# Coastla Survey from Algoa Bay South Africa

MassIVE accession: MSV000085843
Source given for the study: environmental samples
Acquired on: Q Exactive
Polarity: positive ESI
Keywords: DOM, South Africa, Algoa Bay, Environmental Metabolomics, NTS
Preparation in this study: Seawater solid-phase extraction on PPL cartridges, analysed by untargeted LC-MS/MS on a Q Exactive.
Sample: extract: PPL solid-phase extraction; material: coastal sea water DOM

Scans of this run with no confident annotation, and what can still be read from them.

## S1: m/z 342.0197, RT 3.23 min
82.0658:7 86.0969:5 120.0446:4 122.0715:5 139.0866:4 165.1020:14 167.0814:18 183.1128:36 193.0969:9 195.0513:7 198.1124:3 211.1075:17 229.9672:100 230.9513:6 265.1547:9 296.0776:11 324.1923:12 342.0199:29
By mass alone: 86.0969 C5H12N+, 82.0658 C5H8N+.

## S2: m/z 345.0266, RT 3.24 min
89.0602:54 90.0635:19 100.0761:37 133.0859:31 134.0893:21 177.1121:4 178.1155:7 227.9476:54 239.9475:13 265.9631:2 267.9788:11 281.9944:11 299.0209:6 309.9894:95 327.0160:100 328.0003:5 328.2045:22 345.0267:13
Mass differences fit H2O to 327.0160, H2O + NH3 to 309.9894. By mass alone: 133.0859 C6H13O3+, 100.0761 C5H10NO+, 89.0602 C4H9O2+.

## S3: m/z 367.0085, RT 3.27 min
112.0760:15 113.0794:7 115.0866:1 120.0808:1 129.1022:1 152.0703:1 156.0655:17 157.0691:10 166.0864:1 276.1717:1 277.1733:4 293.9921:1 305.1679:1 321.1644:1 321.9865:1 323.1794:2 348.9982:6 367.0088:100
Mass differences fit H2O to 348.9982. By mass alone: 156.0655 C7H10NO3+, 129.1022 C6H13N2O+, 120.0808 C8H10N+, 115.0866 C5H11N2O+, 112.0760 C6H10NO+.

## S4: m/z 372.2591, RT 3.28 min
84.0814:17 86.0971:43 87.0446:20[C4H7O2+] 89.0602:100[C4H9O2+] 99.0445:7[C5H7O2+] 103.0394:59[C4H7O3+] 115.0870:9 116.0711:11 129.1026:9 132.1021:11 133.0860:91[C6H13O3+] 147.0655:18[C6H11O4+] 177.1122:24[C8H17O4+ (C8H21NO4 lost)] 213.0875:7 213.1231:8 239.1502:18[C10H23O6+ (C6H15NO2 lost)] 327.2004:75 355.1479:7
Ion formula probably C16H38NO8+. Confidence 0.51.

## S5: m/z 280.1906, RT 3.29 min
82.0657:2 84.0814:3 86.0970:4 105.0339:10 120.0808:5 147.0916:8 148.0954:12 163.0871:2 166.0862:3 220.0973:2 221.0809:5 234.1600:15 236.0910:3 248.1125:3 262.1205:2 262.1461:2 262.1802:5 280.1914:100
Ion formula probably C16H26NO3+.

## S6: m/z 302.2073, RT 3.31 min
84.0813:1 86.0970:100[C5H12N+] 118.0865:20[C5H12NO2+ (C9H16N2O2 lost)] 143.1180:10[C7H15N2O+ (C7H13NO3 lost)] 155.0816:3 157.1335:47[C8H17N2O+ (C6H11NO3 lost)] 169.0970:5[C8H13N2O2+ (C6H15NO2 lost)] 171.1129:3 185.1285:40[C9H17N2O2+ (C5H11NO2 lost)] 189.1233:34[C8H17N2O3+ (C6H11NO lost)] 199.1081:2 201.0980:1 238.1190:4 242.1129:2 243.0940:3 249.1125:2 256.0083:2 284.1234:4
[M+H]+ of C14H27N3O4; a weak lead is Ala-Ile-Val, CCC(C)C(NC(=O)C(C)N)C(=O)NC(C(=O)O)C(C)C or something close to it. Confidence 0.55.
Structure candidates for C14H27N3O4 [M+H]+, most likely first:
- Ala-Ile-Val, CCC(C)C(NC(=O)C(C)N)C(=O)NC(C(=O)O)C(C)C 0.55
- Ala-Leu-Val, CC(C)CC(NC(=O)C(C)N)C(=O)NC(C(=O)O)C(C)C 0.06
- something else 0.39

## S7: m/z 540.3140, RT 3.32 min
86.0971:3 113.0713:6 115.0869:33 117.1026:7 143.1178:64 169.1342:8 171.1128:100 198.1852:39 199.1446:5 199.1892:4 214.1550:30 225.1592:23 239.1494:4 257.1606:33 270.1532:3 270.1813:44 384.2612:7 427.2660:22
By mass alone: 169.1342 C9H17N2O+, 143.1178 C7H15N2O+, 117.1026 C5H13N2O+, 115.0869 C5H11N2O+, 113.0713 C5H9N2O+.

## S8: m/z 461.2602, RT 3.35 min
84.0813:100[C5H10N+] 86.0969:8[C5H12N+] 129.1024:3 132.1021:3 183.1135:4 184.0968:82[C9H14NO3+] 198.1854:9[C12H24NO+] 199.1886:3 201.1236:6[C9H17N2O3+] 211.1076:4 233.1498:3 284.1609:4 302.1715:20[C13H24N3O5+ (C7H13NO3 lost)] 312.1543:8 330.1657:20[C14H24N3O6+ (C6H13NO2 lost)] 425.2384:4 443.2520:6[C20H35N4O7+ (H2O lost)] 461.2601:14[precursor]
Ion formula probably C20H37N4O8+. Confidence 0.58.

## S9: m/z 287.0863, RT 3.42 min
84.0813:1 87.0922:3 145.0523:1 146.9556:1 158.9553:2 186.9866:25[C6H8BrN2+ (C5H12N2 lost)] 188.9846:5 201.0022:100[C7H10BrN2+ (C4H10N2 lost)] 225.9684:13 287.0878:13[precursor]
Ion formula probably C11H20BrN4+. Confidence 0.52.

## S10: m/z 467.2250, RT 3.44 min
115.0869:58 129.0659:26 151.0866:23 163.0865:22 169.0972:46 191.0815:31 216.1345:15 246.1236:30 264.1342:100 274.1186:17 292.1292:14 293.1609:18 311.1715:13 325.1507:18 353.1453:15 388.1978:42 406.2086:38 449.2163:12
Mass differences fit H2O to 449.2163. By mass alone: 151.0866 C8H11N2O+, 129.0659 C5H9N2O2+, 115.0869 C5H11N2O+. Formula candidates: C20H31N6O7+ (100% of fragment height).

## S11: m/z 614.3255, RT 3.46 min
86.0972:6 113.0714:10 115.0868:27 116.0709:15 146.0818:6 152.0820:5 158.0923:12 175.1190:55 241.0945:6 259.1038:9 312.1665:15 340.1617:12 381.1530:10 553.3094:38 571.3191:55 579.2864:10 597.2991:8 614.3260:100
By mass alone: 158.0923 C6H12N3O2+, 152.0820 C7H10N3O+, 146.0818 C6H12NO3+, 116.0709 C5H10NO2+, 115.0868 C5H11N2O+, 113.0714 C5H9N2O+, 86.0972 C5H12N+.

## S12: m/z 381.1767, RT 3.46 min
84.0451:11[C4H6NO+] 86.0970:6[C5H12N+] 115.0869:18[C5H11N2O+] 120.0812:4[C8H10N+] 125.0707:6[C6H9N2O+] 141.1022:5[C7H13N2O+] 151.0867:5[C8H11N2O+] 157.1335:4 179.0812:8[C9H11N2O2+] 182.0925:94[C8H12N3O2+ (C9H13NO4 lost)] 183.0767:9[C8H11N2O3+ (C9H14N2O3 lost)] 208.1081:20[C10H14N3O2+ (C7H11NO4 lost)] 226.1185:100[C10H16N3O3+ (C7H9NO3 lost)] 249.1341:13[C11H21O6+ (C6H4N4 lost)] 277.1295:51[C13H17N4O3+ (C4H8O3 lost)] 293.1608:60[C14H21N4O3+ (C3H4O3 lost)] 303.1457:4 321.1557:44[C15H21N4O4+ (C2H4O2 lost)]
Ion formula probably C17H25N4O6+. Confidence 0.84.

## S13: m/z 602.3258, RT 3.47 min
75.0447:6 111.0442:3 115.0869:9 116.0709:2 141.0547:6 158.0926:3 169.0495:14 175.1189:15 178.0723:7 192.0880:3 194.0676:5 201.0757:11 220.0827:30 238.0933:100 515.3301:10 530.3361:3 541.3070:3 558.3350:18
By mass alone: 141.0547 C7H9O3+, 115.0869 C5H11N2O+, 75.0447 C3H7O2+.

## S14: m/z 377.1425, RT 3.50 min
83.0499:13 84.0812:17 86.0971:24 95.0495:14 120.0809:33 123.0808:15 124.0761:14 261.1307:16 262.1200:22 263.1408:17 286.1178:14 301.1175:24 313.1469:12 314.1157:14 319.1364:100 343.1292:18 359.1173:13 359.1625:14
By mass alone: 124.0761 C7H10NO+, 123.0808 C8H11O+, 120.0809 C8H10N+, 95.0495 C6H7O+, 86.0971 C5H12N+, 84.0812 C5H10N+, 83.0499 C5H7O+.

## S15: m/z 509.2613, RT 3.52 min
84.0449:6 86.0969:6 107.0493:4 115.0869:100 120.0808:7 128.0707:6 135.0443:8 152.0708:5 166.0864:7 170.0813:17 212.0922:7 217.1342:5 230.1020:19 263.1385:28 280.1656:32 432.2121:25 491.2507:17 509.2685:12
By mass alone: 170.0813 C8H12NO3+, 152.0708 C8H10NO2+, 128.0707 C6H10NO2+, 120.0808 C8H10N+, 115.0869 C5H11N2O+, 86.0969 C5H12N+, 84.0449 C4H6NO+. Formula candidates: C24H37N4O8+ (85% of fragment height).

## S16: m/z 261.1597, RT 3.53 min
84.0814:2[C5H10N+ (C10H11NO2 lost)] 86.0970:2[C5H12N+ (C10H9NO2 lost)] 87.0446:2[C4H7O2+ (C11H14N2 lost)] 91.0546:2[C7H7+ (C8H14N2O2 lost)] 114.0554:2[C5H8NO2+ (C10H13N lost)] 120.0810:7[C8H10N+ (C7H11NO2 lost)] 130.0652:1[C9H8N+ (C6H13NO2 lost)] 160.1119:9[C11H14N+ (C4H7NO2 lost)] 170.0962:4[C12H12N+ (C3H9NO2 lost)] 175.1230:14[C11H15N2+ (C4H6O2 lost)] 187.1231:28[C12H15N2+ (C3H6O2 lost)] 197.1073:1[C13H13N2+ (C2H8O2 lost)] 215.1033:17 215.1182:20[C13H15N2O+ (C2H6O lost)] 243.0659:1 243.1107:2 243.1399:1 261.1596:100[precursor]
C15H21N2O2+; most likely C15H20N2O2 as [M+H]+. No structure assigned. Confidence 0.80.

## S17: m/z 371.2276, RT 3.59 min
84.0812:3 86.0970:3 87.0446:4 89.0603:100[C4H9O2+] 111.0444:1 116.0711:2 133.0861:56[C6H13O3+] 142.1337:3 177.1121:10[C8H17O4+ (C8H18O5 lost)] 180.0655:2 194.1290:4 196.0285:2 198.1489:5 230.1744:4 241.9633:2 269.9596:2 339.1649:3 353.0335:6
[M+H]+ of C16H34O9, probably Octaethylene glycol, OCCOCCOCCOCCOCCOCCOCCOCCO. Class: Organooxygen compounds. Confidence 0.90.
Structure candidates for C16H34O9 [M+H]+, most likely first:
- Octaethylene glycol, OCCOCCOCCOCCOCCOCCOCCOCCO 0.90
- something else 0.10

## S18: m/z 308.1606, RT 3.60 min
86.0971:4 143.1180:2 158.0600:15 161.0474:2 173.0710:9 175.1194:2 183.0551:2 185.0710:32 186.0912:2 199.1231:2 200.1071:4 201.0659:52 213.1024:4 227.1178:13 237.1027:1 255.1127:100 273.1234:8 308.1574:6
Formula candidates: C15H22N3O4+ (67% of fragment height).

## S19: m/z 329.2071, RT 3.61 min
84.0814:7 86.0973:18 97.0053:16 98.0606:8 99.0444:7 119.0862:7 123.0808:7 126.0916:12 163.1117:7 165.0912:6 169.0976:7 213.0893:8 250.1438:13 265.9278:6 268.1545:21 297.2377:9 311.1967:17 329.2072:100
Mass differences fit H2O to 311.1967. By mass alone: 169.0976 C8H13N2O2+, 126.0916 C7H12NO+, 123.0808 C8H11O+, 119.0862 C9H11+, 99.0444 C5H7O2+, 98.0606 C5H8NO+, 84.0814 C5H10N+.

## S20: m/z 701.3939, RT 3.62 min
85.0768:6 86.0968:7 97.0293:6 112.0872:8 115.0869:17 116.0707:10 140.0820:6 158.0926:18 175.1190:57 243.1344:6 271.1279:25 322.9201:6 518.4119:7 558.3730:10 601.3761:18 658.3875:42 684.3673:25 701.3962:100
By mass alone: 158.0926 C6H12N3O2+, 140.0820 C6H10N3O+, 116.0707 C5H10NO2+, 115.0869 C5H11N2O+, 112.0872 C5H10N3+, 86.0968 C5H12N+, 85.0768 C4H9N2+. Formula candidates: C38H50FN8O4+ (90% of fragment height).

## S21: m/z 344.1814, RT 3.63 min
83.0497:6[C5H7O+] 84.0451:10[C4H6NO+] 84.0814:6[C5H10N+] 86.0970:100[C5H12N+] 97.0764:6[C5H9N2+] 132.1020:53[C6H14NO2+] 140.0706:15[C7H10NO2+] 166.0323:14 167.0812:11[C8H11N2O2+ (C7H15NO4 lost)] 184.0426:16 185.0923:10[C8H13N2O3+ (C7H13NO3 lost)] 186.0876:7[C7H12N3O3+ (C8H14O3 lost)] 213.0878:6[C9H13N2O4+ (C6H13NO2 lost)] 228.1018:16[C14H14NO2+ (CH12N2O4 lost)] 276.1552:16[C11H22N3O5+ (C4H4O lost)] 291.1226:5 326.1384:57 344.1850:35[precursor]
C15H26N3O6+; most likely C15H25N3O6 as [M+H]+. No structure assigned. Confidence 0.78.

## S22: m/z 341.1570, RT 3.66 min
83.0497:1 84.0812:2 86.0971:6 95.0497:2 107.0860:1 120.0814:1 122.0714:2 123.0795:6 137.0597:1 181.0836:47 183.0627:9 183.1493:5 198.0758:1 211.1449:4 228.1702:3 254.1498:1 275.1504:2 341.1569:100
By mass alone: 86.0971 C5H12N+.

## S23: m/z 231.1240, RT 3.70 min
79.0547:3 83.0496:3 85.0766:28[C4H9N2+ (C8H6N2O lost)] 86.0606:5[C4H8NO+ (C8H7N3 lost)] 95.0496:9[C6H7O+ (C6H8N4 lost)] 97.0652:8[C6H9O+ (C6H6N4 lost)] 101.0601:2 105.0338:100[C7H5O+ (C5H10N4 lost)] 110.0716:5[C5H8N3+ (C7H7NO lost)] 111.0443:4 122.0602:32[C7H8NO+ (C5H7N3 lost)] 125.0598:22 141.0546:5 157.0867:2 171.0916:5[C11H11N2+ (CH4N2O lost)] 189.1022:16[C11H13N2O+ (CH2N2 lost)] 214.0976:2 231.1258:21[precursor]
Ion formula probably C12H15N4O+. Confidence 0.70.
Structure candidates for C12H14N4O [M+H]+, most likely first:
- N#CCCCN=C(N)NC(=O)c1ccccc1 (in silico) 0.13
- something else 0.87

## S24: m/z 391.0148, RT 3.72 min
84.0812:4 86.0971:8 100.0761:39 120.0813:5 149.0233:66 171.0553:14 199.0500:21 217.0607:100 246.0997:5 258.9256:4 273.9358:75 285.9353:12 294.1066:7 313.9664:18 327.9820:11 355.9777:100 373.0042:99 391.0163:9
Mass differences fit H2O + NH3 to 355.9777. By mass alone: 100.0761 C5H10NO+, 86.0971 C5H12N+.

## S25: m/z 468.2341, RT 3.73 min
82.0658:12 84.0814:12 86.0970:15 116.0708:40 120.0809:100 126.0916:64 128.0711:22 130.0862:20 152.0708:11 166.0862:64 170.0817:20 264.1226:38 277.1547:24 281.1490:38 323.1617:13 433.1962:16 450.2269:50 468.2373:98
By mass alone: 170.0817 C8H12NO3+, 152.0708 C8H10NO2+, 130.0862 C6H12NO2+, 128.0711 C6H10NO2+, 126.0916 C7H12NO+, 120.0809 C8H10N+, 116.0708 C5H10NO2+, 86.0970 C5H12N+, 84.0814 C5H10N+, 82.0658 C5H8N+. Formula candidates: C23H38N3O3S2+ (96% of fragment height).
